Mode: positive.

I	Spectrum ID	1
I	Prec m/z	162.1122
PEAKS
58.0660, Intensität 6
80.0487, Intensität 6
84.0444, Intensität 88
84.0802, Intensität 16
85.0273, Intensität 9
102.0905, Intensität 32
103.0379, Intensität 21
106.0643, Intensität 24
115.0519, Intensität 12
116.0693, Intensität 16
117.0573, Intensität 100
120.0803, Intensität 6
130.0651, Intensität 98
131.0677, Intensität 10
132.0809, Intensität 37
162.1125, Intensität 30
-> Ion formula probably C7H16NO3+. This scan alone may not settle the call. Some main peaks are unassigned, so the spectrum may be mixed. tR 16 s.

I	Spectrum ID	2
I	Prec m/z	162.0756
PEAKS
84.0437, Intensität 100 C4H6NO+ (loss of C2H6O3)
85.0459, Intensität 5
116.0706, Intensität 8 C5H10NO2+ (loss of CH2O2)
117.0562, Intensität 12
130.0643, Intensität 22
132.0809, Intensität 7
-> [M+H]+ of C6H11NO4; a weak lead is Glutamic acid gamma methyl ester, COC(=O)CCC(N)C(=O)O or something close to it. Class: Carboxylic acids and derivatives. (p = 0.53). tR 17 s.
Chance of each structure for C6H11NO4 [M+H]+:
Glutamic acid gamma methyl ester, COC(=O)CCC(N)C(=O)O: 0.47
methyl glutamate, COC(=O)C(N)CCC(=O)O: 0.15
other: 0.38

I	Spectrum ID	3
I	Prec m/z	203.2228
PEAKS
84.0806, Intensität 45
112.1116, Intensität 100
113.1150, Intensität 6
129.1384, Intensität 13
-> [M+H]+ of C10H26N4, probably Spermine, NCCCNCCCCNCCCN. Some main peaks are unassigned, so the spectrum may be mixed. tR 12 s.

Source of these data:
Source: Mus musculus
Acquired on: impact
Sample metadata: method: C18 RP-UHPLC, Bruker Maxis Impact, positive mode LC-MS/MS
Tags: GNPS, Metabolomics, mus musculus
